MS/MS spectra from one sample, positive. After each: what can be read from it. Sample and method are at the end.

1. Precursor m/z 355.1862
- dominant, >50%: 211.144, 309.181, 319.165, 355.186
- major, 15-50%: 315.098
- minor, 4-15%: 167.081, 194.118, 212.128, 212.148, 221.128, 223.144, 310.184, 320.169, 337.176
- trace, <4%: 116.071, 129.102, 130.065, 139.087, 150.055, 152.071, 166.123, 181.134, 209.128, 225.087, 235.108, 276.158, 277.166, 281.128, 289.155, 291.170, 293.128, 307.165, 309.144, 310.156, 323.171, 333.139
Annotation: [M+H]+ of C17H26N2O6; a weak lead is CC(C)CC1C(=O)N2CCCC2C2(O)OC(C(=O)O)(C(C)C)C(=O)N12 or something close to it. RT 2.4 min.
Chance of each structure for C17H26N2O6 [M+H]+: CC(C)CC1C(=O)N2CCCC2C2(O)OC(C(=O)O)(C(C)C)C(=O)N12, p=0.27 | not listed, p=0.73
Peaks: 139.087 = C7H11N2O+ | 167.081 = C8H11N2O2+ | 194.118 = C11H16NO2+ | 211.144 = C11H19N2O2+ | 212.128 = C11H18NO3+ | 221.128 = C12H17N2O2+ | 223.144 = C12H19N2O2+ | 291.170 = C16H23N2O3+ loss of CH2O2 + H2O | 307.165 = C16H23N2O4+ loss of CH4O2 | 309.181 = C16H25N2O4+ loss of CH2O2 | 319.165 = C17H23N2O4+ loss of 2 H2O | 337.176 = C17H25N2O5+ loss of H2O | 355.186 = C17H27N2O6+ (precursor)

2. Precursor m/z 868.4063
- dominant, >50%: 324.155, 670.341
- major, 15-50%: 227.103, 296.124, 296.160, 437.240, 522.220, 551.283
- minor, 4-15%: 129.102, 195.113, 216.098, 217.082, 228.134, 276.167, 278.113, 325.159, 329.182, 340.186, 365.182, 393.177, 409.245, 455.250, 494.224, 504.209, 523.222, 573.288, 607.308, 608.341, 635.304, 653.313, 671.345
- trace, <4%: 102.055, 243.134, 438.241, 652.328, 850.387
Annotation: Tentative composition C37H58N9O15+. A better scan would help confirm this. RT 2.5 min.
Peaks: 129.102 = C6H13N2O+ | 195.113 = C10H15N2O2+ | 216.098 = C8H14N3O4+ | 227.103 = C10H15N2O4+ | 228.134 = C10H18N3O3+

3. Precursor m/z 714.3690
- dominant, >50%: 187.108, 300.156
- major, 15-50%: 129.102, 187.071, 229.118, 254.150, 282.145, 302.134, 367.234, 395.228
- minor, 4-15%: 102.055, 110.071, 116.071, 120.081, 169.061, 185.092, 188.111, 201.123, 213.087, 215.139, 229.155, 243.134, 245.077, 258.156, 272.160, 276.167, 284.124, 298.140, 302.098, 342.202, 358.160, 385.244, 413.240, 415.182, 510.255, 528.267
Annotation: By mass alone: 169.061 C7H9N2O3+, 116.071 C5H10NO2+, 110.071 C5H8N3+, 102.055 C4H8NO2+. No confident formula. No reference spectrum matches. RT 2.7 min.

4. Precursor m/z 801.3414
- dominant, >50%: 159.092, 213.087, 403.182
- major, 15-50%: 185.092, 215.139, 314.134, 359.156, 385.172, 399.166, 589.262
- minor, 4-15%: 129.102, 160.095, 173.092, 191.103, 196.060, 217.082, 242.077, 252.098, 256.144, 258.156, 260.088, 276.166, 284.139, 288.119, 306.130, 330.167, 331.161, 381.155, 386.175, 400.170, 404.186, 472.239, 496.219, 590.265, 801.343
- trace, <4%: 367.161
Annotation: By mass alone: 173.092 C7H13N2O3+, 159.092 C10H11N2+. Commonly read as 159.092 (tryptophan immonium), though other structures fit. No confident formula. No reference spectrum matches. RT 2.7 min.

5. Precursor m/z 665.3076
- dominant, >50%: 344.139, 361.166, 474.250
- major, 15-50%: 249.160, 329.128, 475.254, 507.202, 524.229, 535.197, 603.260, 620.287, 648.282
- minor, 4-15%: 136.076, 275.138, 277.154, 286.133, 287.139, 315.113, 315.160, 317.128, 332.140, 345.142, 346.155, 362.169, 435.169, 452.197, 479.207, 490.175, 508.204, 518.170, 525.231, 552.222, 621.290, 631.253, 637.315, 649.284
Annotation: Neutral losses: NH3 to 648.282, CH3NO to 620.287. By mass alone: 136.076 C8H10NO+. Ranked ion formulas (unconfirmed): C36H45N2O10+ 0.36; C33H49N2O10S+ 0.09. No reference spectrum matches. RT 4.3 min.

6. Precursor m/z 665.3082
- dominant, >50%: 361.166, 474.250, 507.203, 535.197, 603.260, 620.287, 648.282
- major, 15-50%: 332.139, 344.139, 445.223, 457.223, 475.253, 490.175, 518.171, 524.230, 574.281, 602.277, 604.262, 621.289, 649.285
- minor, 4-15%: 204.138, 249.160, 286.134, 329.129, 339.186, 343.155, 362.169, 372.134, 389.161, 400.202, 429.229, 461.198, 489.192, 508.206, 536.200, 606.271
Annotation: Neutral losses: NH3 to 648.282, CH3NO to 620.287. Ranked ion formulas (unconfirmed): C36H45N2O10+ 0.31. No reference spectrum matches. RT 4.4 min.

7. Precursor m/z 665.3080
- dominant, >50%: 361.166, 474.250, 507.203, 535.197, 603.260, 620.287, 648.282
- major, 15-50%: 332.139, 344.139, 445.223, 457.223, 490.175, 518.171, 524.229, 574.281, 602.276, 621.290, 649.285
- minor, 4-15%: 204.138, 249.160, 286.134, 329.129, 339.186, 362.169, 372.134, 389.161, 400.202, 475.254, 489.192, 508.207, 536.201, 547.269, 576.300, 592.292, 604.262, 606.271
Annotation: Neutral losses: NH3 to 648.282, CH3NO to 620.287. Ranked ion formulas (unconfirmed): C36H45N2O10+ 0.23. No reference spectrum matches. RT 4.5 min.

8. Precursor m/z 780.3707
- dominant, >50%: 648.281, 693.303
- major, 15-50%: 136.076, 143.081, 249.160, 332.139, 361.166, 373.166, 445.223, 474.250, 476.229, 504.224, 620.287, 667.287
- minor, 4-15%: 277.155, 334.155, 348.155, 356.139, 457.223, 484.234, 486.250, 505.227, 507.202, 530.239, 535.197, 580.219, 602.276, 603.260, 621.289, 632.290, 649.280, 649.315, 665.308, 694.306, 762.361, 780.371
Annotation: C42H50N7O8+; most likely C42H49N7O8 as [M+H]+. No structure assigned. RT 4.5 min.
Peaks: 136.076 = C8H10NO+ | 143.081 = C6H11N2O2+ | 249.160 = C14H21N2O2+ | 277.155 = C15H21N2O3+ | 332.139 = C20H18N3O2+ | 334.155 = C20H20N3O2+ | 356.139 = C22H18N3O2+ | 504.224 = C27H30N5O5+ | 530.239 = C29H32N5O5+ | 535.197 = C31H27N4O5+ | 580.219 = C32H30N5O6+ | 603.260 = C36H35N4O5+ | 620.287 = C36H38N5O5+ | 648.281 = C37H38N5O6+ | 667.287 = C36H39N6O7+ | 693.303 = C38H41N6O7+ loss of C4H9NO | 762.361 = C42H48N7O7+ loss of H2O | 780.371 = C42H50N7O8+ (precursor)

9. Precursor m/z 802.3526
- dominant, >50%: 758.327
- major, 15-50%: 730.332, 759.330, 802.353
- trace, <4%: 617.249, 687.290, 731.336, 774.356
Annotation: C42H49N7NaO8+; most likely C42H49N7O8 as [M+Na]+. No structure assigned. Another ion of the same compound would help confirm this. RT 4.5 min.

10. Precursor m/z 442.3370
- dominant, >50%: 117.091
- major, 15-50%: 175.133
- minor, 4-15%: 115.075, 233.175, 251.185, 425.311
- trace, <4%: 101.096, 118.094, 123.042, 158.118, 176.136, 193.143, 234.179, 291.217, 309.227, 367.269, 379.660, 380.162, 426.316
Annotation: [M+NH4]+ of C21H44O8, probably PPG (7), CC(O)COC(C)COC(C)COC(C)COC(C)COC(C)COC(C)CO. RT 4.5 min.
Chance of each structure for C21H44O8 [M+NH4]+: PPG (7), CC(O)COC(C)COC(C)COC(C)COC(C)COC(C)COC(C)CO, p=0.75 | CC(O)COCC(C)OCC(C)OCC(C)OCC(C)OCC(C)OCC(C)O, p=0.04 | not listed, p=0.21
Peaks: 115.075 = C6H11O2+ | 117.091 = C6H13O2+ | 175.133 = C9H19O3+ | 233.175 = C12H25O4+ | 251.185 = C12H27O5+ | 425.311 = C21H45O8+ loss of NH3

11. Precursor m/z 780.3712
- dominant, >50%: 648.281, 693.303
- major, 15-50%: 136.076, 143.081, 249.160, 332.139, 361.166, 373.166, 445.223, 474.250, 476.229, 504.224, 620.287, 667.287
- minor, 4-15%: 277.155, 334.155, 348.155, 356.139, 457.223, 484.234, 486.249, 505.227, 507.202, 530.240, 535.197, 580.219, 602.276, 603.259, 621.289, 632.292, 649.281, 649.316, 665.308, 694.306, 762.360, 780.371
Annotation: C42H50N7O8+; most likely C42H49N7O8 as [M+H]+. No structure assigned. Likely class: Carboxylic acids and derivatives. RT 4.6 min.
Peaks: 136.076 = C8H10NO+ | 143.081 = C6H11N2O2+ | 249.160 = C14H21N2O2+ | 277.155 = C15H21N2O3+ | 332.139 = C20H18N3O2+ | 334.155 = C20H20N3O2+ | 356.139 = C22H18N3O2+ | 504.224 = C27H30N5O5+ | 530.240 = C29H32N5O5+ | 535.197 = C31H27N4O5+ | 580.219 = C32H30N5O6+ | 620.287 = C36H38N5O5+ | 648.281 = C37H38N5O6+ | 667.287 = C36H39N6O7+ | 693.303 = C38H41N6O7+ loss of C4H9NO | 762.360 = C42H48N7O7+ loss of H2O | 780.371 = C42H50N7O8+ (precursor)

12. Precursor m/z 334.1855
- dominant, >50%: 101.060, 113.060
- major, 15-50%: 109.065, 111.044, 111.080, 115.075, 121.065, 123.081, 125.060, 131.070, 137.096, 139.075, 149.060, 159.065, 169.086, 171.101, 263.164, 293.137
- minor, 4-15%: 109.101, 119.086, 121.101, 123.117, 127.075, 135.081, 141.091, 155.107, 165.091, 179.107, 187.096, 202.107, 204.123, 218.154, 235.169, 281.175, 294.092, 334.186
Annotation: C15H28NO7+; most likely C15H24O7 as [M+NH4]+. No structure assigned. A better scan would help confirm this. RT 4.6 min.
Peaks: 101.060 = C5H9O2+ | 109.065 = C7H9O+ | 109.101 = C8H13+ | 111.044 = C6H7O2+ | 111.080 = C7H11O+ | 113.060 = C6H9O2+ | 115.075 = C6H11O2+ | 119.086 = C9H11+ | 121.065 = C8H9O+ | 121.101 = C9H13+ | 123.117 = C9H15+ | 125.060 = C7H9O2+ | 127.075 = C7H11O2+ | 131.070 = C6H11O3+ | 135.081 = C9H11O+ | 137.096 = C9H13O+ | 139.075 = C8H11O2+ | 141.091 = C8H13O2+ | 149.060 = C9H9O2+ | 155.107 = C9H15O2+ | 159.065 = C7H11O4+ | 165.091 = C10H13O2+ | 169.086 = C9H13O3+ | 171.101 = C9H15O3+ | 179.107 = C11H15O2+ | 187.096 = C9H15O4+ | 202.107 = C9H16NO4+ | 204.123 = C9H18NO4+ | 218.154 = C14H20NO+ | 334.186 = C15H28NO7+ (precursor)

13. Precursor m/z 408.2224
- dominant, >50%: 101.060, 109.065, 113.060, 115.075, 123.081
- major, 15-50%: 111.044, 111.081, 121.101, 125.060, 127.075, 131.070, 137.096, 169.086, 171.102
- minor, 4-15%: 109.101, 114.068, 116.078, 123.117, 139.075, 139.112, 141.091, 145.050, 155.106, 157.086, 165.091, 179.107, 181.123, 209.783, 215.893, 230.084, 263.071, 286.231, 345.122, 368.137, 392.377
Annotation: C18H34NO9+; most likely C18H30O9 as [M+NH4]+. No structure assigned. RT 4.8 min.
Peaks: 101.060 = C5H9O2+ | 109.065 = C7H9O+ | 109.101 = C8H13+ | 111.044 = C6H7O2+ | 111.081 = C7H11O+ | 113.060 = C6H9O2+ | 115.075 = C6H11O2+ | 121.101 = C9H13+ | 123.117 = C9H15+ | 125.060 = C7H9O2+ | 127.075 = C7H11O2+ | 131.070 = C6H11O3+ | 137.096 = C9H13O+ | 139.075 = C8H11O2+ | 139.112 = C9H15O+ | 141.091 = C8H13O2+ | 145.050 = C6H9O4+ | 155.106 = C9H15O2+ | 157.086 = C8H13O3+ | 165.091 = C10H13O2+ | 169.086 = C9H13O3+ | 171.102 = C9H15O3+ | 179.107 = C11H15O2+ | 181.123 = C11H17O2+

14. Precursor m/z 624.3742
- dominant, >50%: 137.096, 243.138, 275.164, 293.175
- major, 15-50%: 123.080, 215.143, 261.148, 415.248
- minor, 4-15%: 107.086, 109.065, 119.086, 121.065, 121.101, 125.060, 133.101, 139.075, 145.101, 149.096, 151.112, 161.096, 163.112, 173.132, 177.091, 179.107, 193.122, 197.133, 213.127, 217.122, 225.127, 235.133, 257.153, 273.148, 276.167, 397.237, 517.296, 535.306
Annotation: C33H54NO10+; most likely C33H50O10 as [M+NH4]+. No structure assigned. RT 4.8 min.
Peaks: 107.086 = C8H11+ | 109.065 = C7H9O+ | 119.086 = C9H11+ | 121.065 = C8H9O+ | 121.101 = C9H13+ | 125.060 = C7H9O2+ | 133.101 = C10H13+ | 137.096 = C9H13O+ | 139.075 = C8H11O2+ | 145.101 = C11H13+ | 149.096 = C10H13O+ | 151.112 = C10H15O+ | 161.096 = C11H13O+ | 163.112 = C11H15O+ | 173.132 = C13H17+ | 177.091 = C11H13O2+ | 179.107 = C11H15O2+ | 193.122 = C12H17O2+ | 197.133 = C15H17+ | 213.127 = C15H17O+ | 215.143 = C15H19O+ | 217.122 = C14H17O2+ | 225.127 = C16H17O+ | 235.133 = C14H19O3+ | 243.138 = C16H19O2+ | 257.153 = C17H21O2+ | 261.148 = C16H21O3+ | 273.148 = C17H21O3+ | 275.164 = C17H23O3+ | 293.175 = C17H25O4+ | 415.248 = C25H35O5+ | 535.306 = C33H43O6+ loss of H11NO4

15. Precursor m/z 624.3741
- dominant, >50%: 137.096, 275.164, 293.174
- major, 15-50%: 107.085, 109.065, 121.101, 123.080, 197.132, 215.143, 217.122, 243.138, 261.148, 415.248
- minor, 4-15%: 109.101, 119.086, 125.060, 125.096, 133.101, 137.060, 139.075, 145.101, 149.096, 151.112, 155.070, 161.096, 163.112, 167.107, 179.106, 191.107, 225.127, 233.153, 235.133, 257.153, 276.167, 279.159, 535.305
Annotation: C33H54NO10+; most likely C33H50O10 as [M+NH4]+. No structure assigned. RT 4.9 min.
Peaks: 107.085 = C8H11+ | 109.065 = C7H9O+ | 109.101 = C8H13+ | 119.086 = C9H11+ | 121.101 = C9H13+ | 125.060 = C7H9O2+ | 125.096 = C8H13O+ | 133.101 = C10H13+ | 137.060 = C8H9O2+ | 137.096 = C9H13O+ | 139.075 = C8H11O2+ | 145.101 = C11H13+ | 149.096 = C10H13O+ | 151.112 = C10H15O+ | 155.070 = C8H11O3+ | 161.096 = C11H13O+ | 163.112 = C11H15O+ | 167.107 = C10H15O2+ | 179.106 = C11H15O2+ | 191.107 = C12H15O2+ | 197.132 = C15H17+ | 215.143 = C15H19O+ | 217.122 = C14H17O2+ | 225.127 = C16H17O+ | 233.153 = C15H21O2+ | 235.133 = C14H19O3+ | 243.138 = C16H19O2+ | 257.153 = C17H21O2+ | 261.148 = C16H21O3+ | 275.164 = C17H23O3+ | 279.159 = C16H23O4+ | 293.174 = C17H25O4+ | 415.248 = C25H35O5+ | 535.305 = C33H43O6+ loss of H11NO4

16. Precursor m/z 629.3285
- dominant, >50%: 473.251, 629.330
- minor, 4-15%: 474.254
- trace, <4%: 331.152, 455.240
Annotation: Tentative composition C33H50NaO10+. RT 4.9 min.

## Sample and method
Sample origin: Streptomyces sp.
MS platform: Q Exactive
Time: 14 days
Extract: methanol
Material: culture extract
Method: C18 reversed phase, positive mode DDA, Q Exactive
Medium: ISP-2 agar
Study: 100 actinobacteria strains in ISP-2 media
